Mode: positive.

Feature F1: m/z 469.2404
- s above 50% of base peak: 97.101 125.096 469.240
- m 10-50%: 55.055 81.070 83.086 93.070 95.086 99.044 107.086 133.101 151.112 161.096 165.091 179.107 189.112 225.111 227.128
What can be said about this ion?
Formula candidates: C19H37N2O11+ (100% of fragment height). Small ions: 151.112 C10H15O+, 133.101 C10H13+, 107.086 C8H11+, 99.044 C5H7O2+, 97.101 C7H13+, 95.086 C7H11+, 93.070 C7H9+, 83.086 C6H11+, 81.070 C6H9+, 55.055 C4H7+. RT 3.2 min.

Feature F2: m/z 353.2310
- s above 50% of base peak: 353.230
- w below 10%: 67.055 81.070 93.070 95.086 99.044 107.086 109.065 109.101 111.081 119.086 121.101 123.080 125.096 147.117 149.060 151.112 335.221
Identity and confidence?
Ion formula C20H33O5+; adduct and structure open. This scan alone may not settle the call. Confidence 0.97. RT 3.2 min.
Peaks: m/z 67.055 C5H7+ | m/z 81.070 C6H9+ | m/z 93.070 C7H9+ | m/z 95.086 C7H11+ | m/z 99.044 C5H7O2+ | m/z 107.086 C8H11+ | m/z 109.065 C7H9O+ | m/z 109.101 C8H13+ | m/z 111.081 C7H11O+ | m/z 119.086 C9H11+ | m/z 121.101 C9H13+ | m/z 123.080 C8H11O+ | m/z 125.096 C8H13O+ | m/z 147.117 C11H15+ | m/z 149.060 C9H9O2+ | m/z 151.112 C10H15O+ | m/z 335.221 C20H31O4+ loss of H2O | m/z 353.230 precursor

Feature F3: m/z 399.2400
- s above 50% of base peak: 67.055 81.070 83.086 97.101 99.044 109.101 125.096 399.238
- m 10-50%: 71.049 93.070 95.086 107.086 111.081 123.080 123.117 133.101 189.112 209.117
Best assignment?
Ion C21H35O7+, likely [M+H]+ of C21H34O7; structure open. Confidence 0.83. RT 3.2 min.
Peaks: m/z 67.055 C5H7+ | m/z 71.049 C4H7O+ | m/z 81.070 C6H9+ | m/z 83.086 C6H11+ | m/z 93.070 C7H9+ | m/z 95.086 C7H11+ | m/z 97.101 C7H13+ | m/z 99.044 C5H7O2+ | m/z 107.086 C8H11+ | m/z 109.101 C8H13+ | m/z 111.081 C7H11O+ | m/z 123.080 C8H11O+ | m/z 123.117 C9H15+ | m/z 125.096 C8H13O+ | m/z 133.101 C10H13+ | m/z 189.112 C9H17O4+ | m/z 209.117 C12H17O3+ | m/z 399.238 precursor

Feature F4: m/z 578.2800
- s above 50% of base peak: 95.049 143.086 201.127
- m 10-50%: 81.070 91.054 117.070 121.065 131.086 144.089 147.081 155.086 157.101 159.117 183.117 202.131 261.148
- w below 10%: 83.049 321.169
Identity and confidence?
Ion C26H44NO13+, likely [M+NH4]+ of C26H40O13; structure open. Confidence 0.88. RT 3.2 min.
Peaks: m/z 81.070 C6H9+ | m/z 83.049 C5H7O+ | m/z 91.054 C7H7+ | m/z 95.049 C6H7O+ | m/z 117.070 C9H9+ | m/z 121.065 C8H9O+ | m/z 131.086 C10H11+ | m/z 143.086 C11H11+ | m/z 147.081 C10H11O+ | m/z 155.086 C12H11+ | m/z 157.101 C12H13+ | m/z 159.117 C12H15+ | m/z 183.117 C14H15+ | m/z 201.127 C14H17O+ | m/z 261.148 C16H21O3+ | m/z 321.169 C18H25O5+

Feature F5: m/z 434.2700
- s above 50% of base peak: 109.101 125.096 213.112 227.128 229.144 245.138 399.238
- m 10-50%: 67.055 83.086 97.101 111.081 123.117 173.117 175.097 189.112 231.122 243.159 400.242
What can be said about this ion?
Small ions: 125.096 C8H13O+, 123.117 C9H15+, 111.081 C7H11O+, 109.101 C8H13+, 97.101 C7H13+, 83.086 C6H11+, 67.055 C5H7+. RT 3.2 min.

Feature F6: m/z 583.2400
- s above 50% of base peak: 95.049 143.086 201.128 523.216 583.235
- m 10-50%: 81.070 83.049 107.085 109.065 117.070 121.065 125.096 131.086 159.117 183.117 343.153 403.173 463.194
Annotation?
Tentative composition C26H40NaO13+. Confidence 0.74. RT 3.2 min.
Peaks: m/z 81.070 C6H9+ | m/z 83.049 C5H7O+ | m/z 95.049 C6H7O+ | m/z 107.085 C8H11+ | m/z 109.065 C7H9O+ | m/z 117.070 C9H9+ | m/z 121.065 C8H9O+ | m/z 125.096 C8H13O+ | m/z 131.086 C10H11+ | m/z 143.086 C11H11+ | m/z 159.117 C12H15+ | m/z 183.117 C14H15+ | m/z 201.128 C14H17O+ | m/z 343.153 C18H24NaO5+ | m/z 403.173 C20H28NaO7+ | m/z 523.216 C24H36NaO11+ loss of C2H4O2 | m/z 583.235 precursor

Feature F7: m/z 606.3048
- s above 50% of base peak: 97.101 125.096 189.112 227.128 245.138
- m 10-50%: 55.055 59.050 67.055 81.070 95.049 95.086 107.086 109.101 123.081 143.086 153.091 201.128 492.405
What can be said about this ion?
Tentative composition C28H46NO13+. The selected precursor is its M+2 isotope peak. Confidence 0.55. RT 3.2 min.

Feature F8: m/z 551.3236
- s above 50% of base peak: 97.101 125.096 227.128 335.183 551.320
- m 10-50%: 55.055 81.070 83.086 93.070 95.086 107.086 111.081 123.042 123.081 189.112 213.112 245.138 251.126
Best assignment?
Small ions: 125.096 C8H13O+, 123.081 C8H11O+, 111.081 C7H11O+, 107.086 C8H11+, 97.101 C7H13+, 95.086 C7H11+, 93.070 C7H9+, 83.086 C6H11+, 81.070 C6H9+, 55.055 C4H7+. RT 3.2 min.

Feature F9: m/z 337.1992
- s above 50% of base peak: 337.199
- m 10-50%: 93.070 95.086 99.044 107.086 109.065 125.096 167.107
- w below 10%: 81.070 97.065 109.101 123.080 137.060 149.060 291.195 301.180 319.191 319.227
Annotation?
Tentative composition C19H29O5+. This scan alone may not settle the call. Confidence 0.71. RT 3.2 min.
Peaks: m/z 81.070 C6H9+ | m/z 93.070 C7H9+ | m/z 95.086 C7H11+ | m/z 97.065 C6H9O+ | m/z 99.044 C5H7O2+ | m/z 107.086 C8H11+ | m/z 109.065 C7H9O+ | m/z 109.101 C8H13+ | m/z 123.080 C8H11O+ | m/z 125.096 C8H13O+ | m/z 137.060 C8H9O2+ | m/z 149.060 C9H9O2+ | m/z 167.107 C10H15O2+ | m/z 291.195 C18H27O3+ loss of CH2O2 | m/z 301.180 C19H25O3+ loss of 2 H2O | m/z 319.191 C19H27O4+ loss of H2O | m/z 337.199 precursor

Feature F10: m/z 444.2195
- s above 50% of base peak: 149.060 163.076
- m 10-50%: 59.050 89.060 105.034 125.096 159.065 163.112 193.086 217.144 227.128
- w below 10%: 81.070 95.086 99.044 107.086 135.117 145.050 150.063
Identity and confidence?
Formula candidates: C25H34NO4S+ (93% of fragment height). Small ions: 163.112 C11H15O+, 135.117 C10H15+, 125.096 C8H13O+, 107.086 C8H11+, 99.044 C5H7O2+, 95.086 C7H11+, 89.060 C4H9O2+, 81.070 C6H9+, 59.050 C3H7O+. RT 3.2 min.

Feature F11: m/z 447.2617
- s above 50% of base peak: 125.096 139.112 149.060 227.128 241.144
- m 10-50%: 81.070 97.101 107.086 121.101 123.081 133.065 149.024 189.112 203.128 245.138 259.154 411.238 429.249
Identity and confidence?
Tentative composition C22H39O9+. RT 3.2 min.
Peaks: m/z 81.070 C6H9+ | m/z 97.101 C7H13+ | m/z 107.086 C8H11+ | m/z 121.101 C9H13+ | m/z 123.081 C8H11O+ | m/z 125.096 C8H13O+ | m/z 133.065 C9H9O+ | m/z 139.112 C9H15O+ | m/z 149.024 C8H5O3+ | m/z 149.060 C9H9O2+ | m/z 189.112 C9H17O4+ | m/z 203.128 C10H19O4+ | m/z 227.128 C12H19O4+ | m/z 241.144 C13H21O4+ | m/z 245.138 C12H21O5+ | m/z 259.154 C13H23O5+ | m/z 411.238 C22H35O7+ loss of 2 H2O | m/z 429.249 C22H37O8+ loss of H2O

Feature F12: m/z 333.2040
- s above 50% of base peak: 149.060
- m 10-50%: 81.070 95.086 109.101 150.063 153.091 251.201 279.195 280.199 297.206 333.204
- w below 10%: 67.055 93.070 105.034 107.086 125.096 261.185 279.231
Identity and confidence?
Tentative composition C20H29O4+. May be an in-source fragment. Confidence 0.83. RT 3.3 min.
Peaks: m/z 67.055 C5H7+ | m/z 81.070 C6H9+ | m/z 93.070 C7H9+ | m/z 95.086 C7H11+ | m/z 105.034 C7H5O+ | m/z 107.086 C8H11+ | m/z 109.101 C8H13+ | m/z 125.096 C8H13O+ | m/z 149.060 C9H9O2+ | m/z 153.091 C9H13O2+ | m/z 251.201 C16H27O2+ loss of C4H2O2 | m/z 261.185 C17H25O2+ loss of C3H4O2 | m/z 279.195 C17H27O3+ loss of C3H2O | m/z 333.204 precursor

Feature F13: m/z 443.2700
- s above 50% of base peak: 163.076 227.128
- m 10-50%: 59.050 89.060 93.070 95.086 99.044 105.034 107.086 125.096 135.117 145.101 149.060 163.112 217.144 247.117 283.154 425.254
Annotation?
Small ions: 163.112 C11H15O+, 145.101 C11H13+, 135.117 C10H15+, 125.096 C8H13O+, 107.086 C8H11+, 99.044 C5H7O2+, 95.086 C7H11+, 93.070 C7H9+, 89.060 C4H9O2+, 59.050 C3H7O+. RT 3.3 min.

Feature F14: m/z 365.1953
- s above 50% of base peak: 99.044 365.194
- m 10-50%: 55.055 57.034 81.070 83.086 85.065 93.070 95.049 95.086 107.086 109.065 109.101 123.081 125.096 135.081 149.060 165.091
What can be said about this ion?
Tentative composition C18H30NaO6+. This scan alone may not settle the call. Confidence 0.59. RT 3.3 min.
Peaks: m/z 55.055 C4H7+ | m/z 57.034 C3H5O+ | m/z 81.070 C6H9+ | m/z 83.086 C6H11+ | m/z 85.065 C5H9O+ | m/z 93.070 C7H9+ | m/z 95.049 C6H7O+ | m/z 95.086 C7H11+ | m/z 99.044 C5H7O2+ | m/z 107.086 C8H11+ | m/z 109.065 C7H9O+ | m/z 109.101 C8H13+ | m/z 123.081 C8H11O+ | m/z 125.096 C8H13O+ | m/z 135.081 C9H11O+ | m/z 149.060 C9H9O2+ | m/z 165.091 C10H13O2+ | m/z 365.194 precursor

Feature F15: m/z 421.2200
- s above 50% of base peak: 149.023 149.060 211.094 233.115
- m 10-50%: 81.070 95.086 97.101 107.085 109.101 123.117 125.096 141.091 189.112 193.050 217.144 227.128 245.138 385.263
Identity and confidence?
Formula candidates: C21H34NaO7+ (95% of fragment height). Small ions: 125.096 C8H13O+, 123.117 C9H15+, 109.101 C8H13+, 107.085 C8H11+, 97.101 C7H13+, 95.086 C7H11+, 81.070 C6H9+. RT 3.3 min.

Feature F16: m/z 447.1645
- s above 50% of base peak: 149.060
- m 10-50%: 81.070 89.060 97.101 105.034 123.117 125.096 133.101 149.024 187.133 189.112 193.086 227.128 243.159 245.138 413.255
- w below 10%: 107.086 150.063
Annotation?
Tentative composition C23H27O9+. Confidence 0.60. RT 3.3 min.
Peaks: m/z 81.070 C6H9+ | m/z 89.060 C4H9O2+ | m/z 97.101 C7H13+ | m/z 105.034 C7H5O+ | m/z 107.086 C8H11+ | m/z 123.117 C9H15+ | m/z 125.096 C8H13O+ | m/z 133.101 C10H13+ | m/z 149.024 C8H5O3+ | m/z 149.060 C9H9O2+ | m/z 187.133 C10H19O3+ | m/z 189.112 C9H17O4+ | m/z 193.086 C11H13O3+ | m/z 227.128 C12H19O4+ | m/z 245.138 C12H21O5+

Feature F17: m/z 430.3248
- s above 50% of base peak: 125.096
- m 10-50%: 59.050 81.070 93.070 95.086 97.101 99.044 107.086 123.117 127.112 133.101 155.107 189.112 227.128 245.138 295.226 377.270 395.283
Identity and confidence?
Small ions: 133.101 C10H13+, 123.117 C9H15+, 107.086 C8H11+, 99.044 C5H7O2+, 97.101 C7H13+, 95.086 C7H11+, 93.070 C7H9+, 81.070 C6H9+, 59.050 C3H7O+. RT 3.3 min.

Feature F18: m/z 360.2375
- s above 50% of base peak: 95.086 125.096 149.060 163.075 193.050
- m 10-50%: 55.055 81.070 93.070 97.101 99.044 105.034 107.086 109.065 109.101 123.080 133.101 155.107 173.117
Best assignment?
Ion C18H34NO6+, likely [M+NH4]+ of C18H30O6; structure open. Confidence 0.81. RT 3.3 min.
Peaks: m/z 55.055 C4H7+ | m/z 81.070 C6H9+ | m/z 93.070 C7H9+ | m/z 95.086 C7H11+ | m/z 97.101 C7H13+ | m/z 99.044 C5H7O2+ | m/z 105.034 C7H5O+ | m/z 107.086 C8H11+ | m/z 109.065 C7H9O+ | m/z 109.101 C8H13+ | m/z 123.080 C8H11O+ | m/z 125.096 C8H13O+ | m/z 133.101 C10H13+ | m/z 149.060 C9H9O2+ | m/z 155.107 C9H15O2+ | m/z 163.075 C10H11O2+ | m/z 173.117 C9H17O3+ | m/z 193.050 C10H9O4+

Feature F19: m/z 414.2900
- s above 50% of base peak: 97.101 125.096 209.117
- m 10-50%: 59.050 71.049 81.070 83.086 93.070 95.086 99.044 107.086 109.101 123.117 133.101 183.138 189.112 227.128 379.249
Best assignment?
Small ions: 133.101 C10H13+, 125.096 C8H13O+, 123.117 C9H15+, 109.101 C8H13+, 107.086 C8H11+, 99.044 C5H7O2+, 97.101 C7H13+, 95.086 C7H11+, 93.070 C7H9+, 83.086 C6H11+, 81.070 C6H9+, 71.049 C4H7O+, 59.050 C3H7O+. RT 3.3 min.

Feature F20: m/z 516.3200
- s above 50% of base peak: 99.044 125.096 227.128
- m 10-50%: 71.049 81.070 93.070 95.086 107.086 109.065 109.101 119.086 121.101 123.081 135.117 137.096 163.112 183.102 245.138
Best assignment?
Tentative composition C26H46NO9+. Confidence 0.51. RT 3.3 min.
Candidates for C26H42O9 [M+NH4]+, with the chance of each: Pseudomonic acid D, CC(=CC(=O)OCCCCC=CCCC(=O)O)CC1OCC(CC2OC2C(C)C(C)O)C(O)C1O: 0.43 | not listed: 0.57
Peaks: m/z 71.049 C4H7O+ | m/z 81.070 C6H9+ | m/z 93.070 C7H9+ | m/z 95.086 C7H11+ | m/z 99.044 C5H7O2+ | m/z 107.086 C8H11+ | m/z 109.065 C7H9O+ | m/z 109.101 C8H13+ | m/z 119.086 C9H11+ | m/z 121.101 C9H13+ | m/z 123.081 C8H11O+ | m/z 125.096 C8H13O+ | m/z 135.117 C10H15+ | m/z 137.096 C9H13O+ | m/z 163.112 C11H15O+ | m/z 183.102 C10H15O3+ | m/z 227.128 C12H19O4+ | m/z 245.138 C12H21O5+

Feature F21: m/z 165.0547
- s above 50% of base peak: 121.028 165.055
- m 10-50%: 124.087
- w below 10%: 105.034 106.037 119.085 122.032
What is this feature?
Tentative composition C9H9O3+. Confidence 0.67. RT 3.3 min.
Peaks: m/z 121.028 C7H5O2+ loss of C2H4O | m/z 165.055 precursor

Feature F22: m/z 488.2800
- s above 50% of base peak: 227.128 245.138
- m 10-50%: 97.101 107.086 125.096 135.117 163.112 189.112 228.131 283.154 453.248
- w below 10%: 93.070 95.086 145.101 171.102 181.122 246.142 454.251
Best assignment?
Small ions: 171.102 C9H15O3+, 163.112 C11H15O+, 145.101 C11H13+, 135.117 C10H15+, 107.086 C8H11+, 97.101 C7H13+, 95.086 C7H11+, 93.070 C7H9+. RT 3.3 min.

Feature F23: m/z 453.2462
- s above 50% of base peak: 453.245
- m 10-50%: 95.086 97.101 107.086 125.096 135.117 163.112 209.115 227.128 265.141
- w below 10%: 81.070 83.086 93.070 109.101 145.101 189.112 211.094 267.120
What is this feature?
Possibly a dimer of the ion at 227.128. Small ions: 163.112 C11H15O+, 145.101 C11H13+, 135.117 C10H15+, 125.096 C8H13O+, 109.101 C8H13+, 107.086 C8H11+, 97.101 C7H13+, 95.086 C7H11+, 93.070 C7H9+, 83.086 C6H11+, 81.070 C6H9+. RT 3.3 min.

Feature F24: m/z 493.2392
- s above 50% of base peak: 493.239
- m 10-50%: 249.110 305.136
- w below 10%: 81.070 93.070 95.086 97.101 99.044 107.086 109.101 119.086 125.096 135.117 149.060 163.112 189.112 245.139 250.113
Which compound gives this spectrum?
Ion C24H38NaO9+, likely [M+Na]+ of C24H38O9; structure open. Confidence 0.85. RT 3.3 min.
Peaks: m/z 81.070 C6H9+ | m/z 93.070 C7H9+ | m/z 95.086 C7H11+ | m/z 97.101 C7H13+ | m/z 99.044 C5H7O2+ | m/z 107.086 C8H11+ | m/z 109.101 C8H13+ | m/z 119.086 C9H11+ | m/z 125.096 C8H13O+ | m/z 135.117 C10H15+ | m/z 149.060 C9H9O2+ | m/z 163.112 C11H15O+ | m/z 189.112 C9H17O4+ | m/z 245.139 C12H21O5+ | m/z 249.110 C12H18NaO4+ | m/z 305.136 C15H22NaO5+ | m/z 493.239 precursor

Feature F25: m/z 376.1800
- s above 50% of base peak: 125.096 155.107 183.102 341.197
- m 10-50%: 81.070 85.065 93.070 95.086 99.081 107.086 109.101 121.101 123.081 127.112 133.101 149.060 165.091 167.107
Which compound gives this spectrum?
Small ions: 155.107 C9H15O2+, 133.101 C10H13+, 125.096 C8H13O+, 123.081 C8H11O+, 121.101 C9H13+, 109.101 C8H13+, 107.086 C8H11+, 99.081 C6H11O+, 95.086 C7H11+, 93.070 C7H9+, 85.065 C5H9O+, 81.070 C6H9+. RT 3.3 min.

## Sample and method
Sample origin: Homo sapiens
Mass spectrometer: Q Exactive
Material: arm skin swab
Time: day 6
Method: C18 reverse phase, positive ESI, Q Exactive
Extract: ethanol-water (9:1)
